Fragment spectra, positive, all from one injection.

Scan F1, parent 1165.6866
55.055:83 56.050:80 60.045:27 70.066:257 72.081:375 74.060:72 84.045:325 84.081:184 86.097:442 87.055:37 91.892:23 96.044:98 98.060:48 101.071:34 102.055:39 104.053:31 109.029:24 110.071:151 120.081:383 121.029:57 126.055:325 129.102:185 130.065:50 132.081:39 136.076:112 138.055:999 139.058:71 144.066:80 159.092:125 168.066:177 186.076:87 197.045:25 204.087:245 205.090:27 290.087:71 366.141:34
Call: By mass alone: 168.066 C8H10NO3+, 159.092 C10H11N2+, 144.066 C6H10NO3+, 138.055 C7H8NO2+, 136.076 C8H10NO+, 129.102 C6H13N2O+, 126.055 C6H8NO2+, 120.081 C8H10N+, 110.071 C5H8N3+, 96.044 C5H6NO+, 86.097 C5H12N+, 84.081 C5H10N+, 84.045 C4H6NO+, 74.060 C3H8NO+, 72.081 C4H10N+, 70.066 C4H8N+, 56.050 C3H6N+, 55.055 C4H7+. Often a marker: 120.081 (phenylalanine immonium), 110.071 (histidine immonium), 86.097 (leucine or isoleucine immonium); isomers are possible. It comes off at 4.0 min.

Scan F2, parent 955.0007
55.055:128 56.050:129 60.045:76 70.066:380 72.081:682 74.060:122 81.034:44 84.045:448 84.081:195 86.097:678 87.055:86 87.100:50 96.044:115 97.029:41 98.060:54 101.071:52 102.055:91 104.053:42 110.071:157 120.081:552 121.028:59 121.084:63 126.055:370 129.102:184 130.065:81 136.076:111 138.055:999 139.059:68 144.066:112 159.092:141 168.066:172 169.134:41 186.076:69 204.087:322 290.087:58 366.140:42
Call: By mass alone: 168.066 C8H10NO3+, 159.092 C10H11N2+, 144.066 C6H10NO3+, 138.055 C7H8NO2+, 136.076 C8H10NO+, 130.065 C9H8N+, 129.102 C6H13N2O+, 126.055 C6H8NO2+, 120.081 C8H10N+, 110.071 C5H8N3+, 102.055 C4H8NO2+, 101.071 C4H9N2O+, 98.060 C5H8NO+, 96.044 C5H6NO+, 87.055 C3H7N2O+, 86.097 C5H12N+, 84.081 C5H10N+, 84.045 C4H6NO+, 74.060 C3H8NO+, 72.081 C4H10N+, 70.066 C4H8N+, 60.045 C2H6NO+, 56.050 C3H6N+, 55.055 C4H7+. Often a marker: 120.081 (phenylalanine immonium), 110.071 (histidine immonium), 86.097 (leucine or isoleucine immonium); isomers are possible. It comes off at 4.0 min.

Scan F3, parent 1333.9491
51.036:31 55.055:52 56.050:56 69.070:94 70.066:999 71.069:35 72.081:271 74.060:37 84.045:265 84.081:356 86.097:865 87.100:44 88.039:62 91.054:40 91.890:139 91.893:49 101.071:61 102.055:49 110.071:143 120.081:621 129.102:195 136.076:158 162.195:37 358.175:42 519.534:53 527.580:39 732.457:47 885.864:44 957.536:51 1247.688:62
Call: By mass alone: 136.076 C8H10NO+, 129.102 C6H13N2O+, 120.081 C8H10N+, 110.071 C5H8N3+, 101.071 C4H9N2O+, 88.039 C3H6NO2+, 86.097 C5H12N+, 84.081 C5H10N+, 84.045 C4H6NO+, 72.081 C4H10N+, 70.066 C4H8N+, 69.070 C5H9+, 56.050 C3H6N+, 55.055 C4H7+. Often a marker: 136.076 (tyrosine immonium), 120.081 (phenylalanine immonium), 86.097 (leucine or isoleucine immonium); isomers are possible. It comes off at 3.6 min.

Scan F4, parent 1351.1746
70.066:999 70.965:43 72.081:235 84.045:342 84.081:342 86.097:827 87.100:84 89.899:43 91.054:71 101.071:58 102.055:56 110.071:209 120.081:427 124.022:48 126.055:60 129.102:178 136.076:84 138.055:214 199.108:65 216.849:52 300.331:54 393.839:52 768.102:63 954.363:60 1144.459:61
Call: By mass alone: 138.055 C7H8NO2+, 136.076 C8H10NO+, 129.102 C6H13N2O+, 126.055 C6H8NO2+, 120.081 C8H10N+, 110.071 C5H8N3+, 102.055 C4H8NO2+, 101.071 C4H9N2O+, 91.054 C7H7+, 86.097 C5H12N+, 84.081 C5H10N+, 84.045 C4H6NO+, 72.081 C4H10N+, 70.066 C4H8N+. Often a marker: 120.081 (phenylalanine immonium), 110.071 (histidine immonium), 86.097 (leucine or isoleucine immonium); isomers are possible. It comes off at 3.8 min.

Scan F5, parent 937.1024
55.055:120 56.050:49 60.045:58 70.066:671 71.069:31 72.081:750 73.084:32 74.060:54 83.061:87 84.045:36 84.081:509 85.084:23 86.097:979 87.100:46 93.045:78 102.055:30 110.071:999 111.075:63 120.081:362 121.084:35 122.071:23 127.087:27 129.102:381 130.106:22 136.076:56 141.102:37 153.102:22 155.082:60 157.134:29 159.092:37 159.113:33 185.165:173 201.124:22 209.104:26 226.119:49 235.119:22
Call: By mass alone: 155.082 C7H11N2O2+, 136.076 C8H10NO+, 129.102 C6H13N2O+, 120.081 C8H10N+, 110.071 C5H8N3+, 93.045 C5H5N2+, 86.097 C5H12N+, 84.081 C5H10N+, 83.061 C4H7N2+, 74.060 C3H8NO+, 72.081 C4H10N+, 70.066 C4H8N+, 60.045 C2H6NO+, 55.055 C4H7+. Often a marker: 120.081 (phenylalanine immonium), 110.071 (histidine immonium), 86.097 (leucine or isoleucine immonium); isomers are possible. It comes off at 3.6 min.

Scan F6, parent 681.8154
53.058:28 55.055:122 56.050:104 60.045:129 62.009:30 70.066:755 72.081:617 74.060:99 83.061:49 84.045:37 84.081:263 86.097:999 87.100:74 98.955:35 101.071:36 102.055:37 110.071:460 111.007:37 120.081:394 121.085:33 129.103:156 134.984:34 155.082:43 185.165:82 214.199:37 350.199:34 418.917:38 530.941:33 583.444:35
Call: By mass alone: 129.103 C6H13N2O+, 120.081 C8H10N+, 110.071 C5H8N3+, 86.097 C5H12N+, 84.081 C5H10N+, 74.060 C3H8NO+, 72.081 C4H10N+, 70.066 C4H8N+, 60.045 C2H6NO+, 56.050 C3H6N+, 55.055 C4H7+. Often a marker: 120.081 (phenylalanine immonium), 110.071 (histidine immonium), 86.097 (leucine or isoleucine immonium); isomers are possible. It comes off at 3.6 min.

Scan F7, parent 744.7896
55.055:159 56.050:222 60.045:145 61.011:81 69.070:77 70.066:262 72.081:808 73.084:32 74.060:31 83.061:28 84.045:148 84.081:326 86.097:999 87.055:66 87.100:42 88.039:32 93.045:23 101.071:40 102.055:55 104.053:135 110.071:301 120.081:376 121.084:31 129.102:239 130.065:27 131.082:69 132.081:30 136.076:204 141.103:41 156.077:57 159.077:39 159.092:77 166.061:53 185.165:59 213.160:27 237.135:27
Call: By mass alone: 159.092 C10H11N2+, 156.077 C6H10N3O2+, 136.076 C8H10NO+, 131.082 C5H11N2O2+, 129.102 C6H13N2O+, 120.081 C8H10N+, 110.071 C5H8N3+, 102.055 C4H8NO2+, 87.055 C3H7N2O+, 86.097 C5H12N+, 84.081 C5H10N+, 84.045 C4H6NO+, 72.081 C4H10N+, 70.066 C4H8N+, 69.070 C5H9+, 60.045 C2H6NO+, 56.050 C3H6N+, 55.055 C4H7+. Often a marker: 136.076 (tyrosine immonium), 120.081 (phenylalanine immonium), 110.071 (histidine immonium); isomers are possible. It comes off at 3.8 min.

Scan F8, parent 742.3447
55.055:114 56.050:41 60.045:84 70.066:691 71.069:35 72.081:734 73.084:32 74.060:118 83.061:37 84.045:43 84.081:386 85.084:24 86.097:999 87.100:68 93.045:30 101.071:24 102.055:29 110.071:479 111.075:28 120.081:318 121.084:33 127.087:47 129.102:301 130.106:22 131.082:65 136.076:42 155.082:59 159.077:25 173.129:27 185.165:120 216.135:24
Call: By mass alone: 155.082 C7H11N2O2+, 131.082 C5H11N2O2+, 129.102 C6H13N2O+, 120.081 C8H10N+, 110.071 C5H8N3+, 86.097 C5H12N+, 84.081 C5H10N+, 74.060 C3H8NO+, 72.081 C4H10N+, 70.066 C4H8N+, 60.045 C2H6NO+, 55.055 C4H7+. Often a marker: 120.081 (phenylalanine immonium), 110.071 (histidine immonium), 86.097 (leucine or isoleucine immonium); isomers are possible. It comes off at 3.6 min.

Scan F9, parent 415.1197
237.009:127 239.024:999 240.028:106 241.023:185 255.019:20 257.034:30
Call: Unassigned. It comes off at 0.4 min.

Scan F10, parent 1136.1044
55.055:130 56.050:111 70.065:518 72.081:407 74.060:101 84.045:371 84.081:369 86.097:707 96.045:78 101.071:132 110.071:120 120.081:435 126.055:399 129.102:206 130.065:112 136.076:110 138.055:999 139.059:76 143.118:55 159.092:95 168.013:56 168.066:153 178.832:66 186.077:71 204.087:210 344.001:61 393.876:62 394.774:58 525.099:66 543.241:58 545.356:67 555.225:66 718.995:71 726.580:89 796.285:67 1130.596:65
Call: By mass alone: 168.066 C8H10NO3+, 159.092 C10H11N2+, 143.118 C7H15N2O+, 138.055 C7H8NO2+, 136.076 C8H10NO+, 130.065 C9H8N+, 129.102 C6H13N2O+, 126.055 C6H8NO2+, 120.081 C8H10N+, 110.071 C5H8N3+, 101.071 C4H9N2O+, 96.045 C5H6NO+, 86.097 C5H12N+, 84.081 C5H10N+, 84.045 C4H6NO+, 74.060 C3H8NO+, 72.081 C4H10N+, 70.065 C4H8N+, 56.050 C3H6N+, 55.055 C4H7+. Often a marker: 120.081 (phenylalanine immonium), 86.097 (leucine or isoleucine immonium), 84.081 (lysine or pipecolate immonium); isomers are possible. It comes off at 4.3 min.

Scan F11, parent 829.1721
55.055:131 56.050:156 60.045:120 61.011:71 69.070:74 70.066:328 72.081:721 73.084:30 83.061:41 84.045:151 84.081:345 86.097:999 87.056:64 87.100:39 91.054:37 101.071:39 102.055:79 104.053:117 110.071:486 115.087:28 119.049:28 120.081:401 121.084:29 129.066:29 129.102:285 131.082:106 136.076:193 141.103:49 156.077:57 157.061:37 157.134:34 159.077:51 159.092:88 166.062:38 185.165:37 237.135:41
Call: By mass alone: 159.092 C10H11N2+, 159.077 C6H11N2O3+, 156.077 C6H10N3O2+, 136.076 C8H10NO+, 131.082 C5H11N2O2+, 129.102 C6H13N2O+, 120.081 C8H10N+, 110.071 C5H8N3+, 102.055 C4H8NO2+, 87.056 C3H7N2O+, 86.097 C5H12N+, 84.081 C5H10N+, 84.045 C4H6NO+, 72.081 C4H10N+, 70.066 C4H8N+, 69.070 C5H9+, 60.045 C2H6NO+, 56.050 C3H6N+, 55.055 C4H7+. Often a marker: 136.076 (tyrosine immonium), 120.081 (phenylalanine immonium), 110.071 (histidine immonium); isomers are possible. It comes off at 3.7 min.

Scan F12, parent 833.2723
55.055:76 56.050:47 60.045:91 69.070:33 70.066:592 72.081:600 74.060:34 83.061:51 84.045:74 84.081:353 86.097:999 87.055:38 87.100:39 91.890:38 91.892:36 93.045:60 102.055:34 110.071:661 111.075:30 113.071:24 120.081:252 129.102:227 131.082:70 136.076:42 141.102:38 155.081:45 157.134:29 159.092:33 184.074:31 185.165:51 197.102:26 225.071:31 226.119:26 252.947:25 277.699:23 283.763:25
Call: By mass alone: 131.082 C5H11N2O2+, 129.102 C6H13N2O+, 120.081 C8H10N+, 110.071 C5H8N3+, 93.045 C5H5N2+, 86.097 C5H12N+, 84.081 C5H10N+, 84.045 C4H6NO+, 83.061 C4H7N2+, 72.081 C4H10N+, 70.066 C4H8N+, 60.045 C2H6NO+, 55.055 C4H7+. Often a marker: 120.081 (phenylalanine immonium), 110.071 (histidine immonium), 84.081 (lysine or pipecolate immonium); isomers are possible. It comes off at 3.9 min.

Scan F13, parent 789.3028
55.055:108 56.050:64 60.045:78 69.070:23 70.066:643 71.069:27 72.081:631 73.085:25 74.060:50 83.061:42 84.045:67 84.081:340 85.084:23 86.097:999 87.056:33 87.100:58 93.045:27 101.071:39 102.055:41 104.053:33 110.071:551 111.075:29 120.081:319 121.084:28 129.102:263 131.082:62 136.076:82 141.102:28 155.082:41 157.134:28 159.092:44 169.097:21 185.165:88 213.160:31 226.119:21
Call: By mass alone: 136.076 C8H10NO+, 131.082 C5H11N2O2+, 129.102 C6H13N2O+, 120.081 C8H10N+, 110.071 C5H8N3+, 86.097 C5H12N+, 84.081 C5H10N+, 84.045 C4H6NO+, 74.060 C3H8NO+, 72.081 C4H10N+, 70.066 C4H8N+, 60.045 C2H6NO+, 56.050 C3H6N+, 55.055 C4H7+. Often a marker: 120.081 (phenylalanine immonium), 110.071 (histidine immonium), 86.097 (leucine or isoleucine immonium); isomers are possible. It comes off at 3.7 min.

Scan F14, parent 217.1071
53.906:63 80.948:152 83.049:189[C5H7O+ (C5H10O4 lost)] 88.968:100 89.060:158[C4H9O2+ (C6H8O3 lost)] 90.948:101 95.086:140[C7H11+ (C3H6O5 lost)] 99.044:81[C5H7O2+ (C5H10O3 lost)] 101.060:101[C5H9O2+ (C5H8O3 lost)] 111.044:396[C6H7O2+ (C4H10O3 lost)] 128.951:292 129.055:120[C6H9O3+ (C4H8O2 lost)] 135.134:73 137.060:87[C8H9O2+ (C2H8O3 lost)] 143.862:88 150.181:85 154.942:191 155.070:999[C8H11O3+ (C2H6O2 lost)] 172.952:192 173.081:591[C8H13O4+ (C2H4O lost)] 176.972:330 183.065:108[C9H11O4+ (CH6O lost)] 202.773:80 217.107:549[C10H17O5+ precursor]
Call: Tentative composition C10H17O5+. (p = 0.72). It comes off at 0.6 min.
Candidates, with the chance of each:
- Lactone G (AA-DEG), O=C1CCCCC(=O)OCCOCCO1 as [M+H]+, p=22%
- bis(2-hydroxyethyl) hexanedioate, O=C(CCCCC(=O)OCCO)OCCO as [M+H-H2O]+, p=7%
- something else, p=71%

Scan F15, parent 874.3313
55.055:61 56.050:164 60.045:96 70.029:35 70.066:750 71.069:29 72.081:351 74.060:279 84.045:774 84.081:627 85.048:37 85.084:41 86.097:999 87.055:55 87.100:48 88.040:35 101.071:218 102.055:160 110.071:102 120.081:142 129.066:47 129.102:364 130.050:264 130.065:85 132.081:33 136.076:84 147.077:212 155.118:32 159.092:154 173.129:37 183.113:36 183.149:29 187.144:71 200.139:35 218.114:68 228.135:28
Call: By mass alone: 159.092 C10H11N2+, 147.077 C5H11N2O3+, 136.076 C8H10NO+, 130.065 C9H8N+, 130.050 C5H8NO3+, 129.102 C6H13N2O+, 120.081 C8H10N+, 110.071 C5H8N3+, 102.055 C4H8NO2+, 101.071 C4H9N2O+, 87.055 C3H7N2O+, 86.097 C5H12N+, 84.081 C5H10N+, 84.045 C4H6NO+, 74.060 C3H8NO+, 72.081 C4H10N+, 70.066 C4H8N+, 60.045 C2H6NO+, 56.050 C3H6N+, 55.055 C4H7+. Often a marker: 159.092 (tryptophan immonium), 86.097 (leucine or isoleucine immonium), 84.081 (lysine or pipecolate immonium); isomers are possible. It comes off at 4.2 min.

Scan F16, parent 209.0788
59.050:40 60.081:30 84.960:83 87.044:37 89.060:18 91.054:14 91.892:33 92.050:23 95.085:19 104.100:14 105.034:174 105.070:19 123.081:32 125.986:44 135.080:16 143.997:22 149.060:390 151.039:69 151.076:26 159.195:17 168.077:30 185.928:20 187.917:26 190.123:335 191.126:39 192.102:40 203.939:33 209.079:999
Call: The ion is C9H14NaO4+. This ion alone may not settle the call. It comes off at 2.1 min.

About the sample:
Species: Mus musculus
Mass spectrometer: Q Exactive
Method: C18 positive mode DDA Q Exactive
Material: serum
Data set: Maternal Infant Mouse Antibiotics
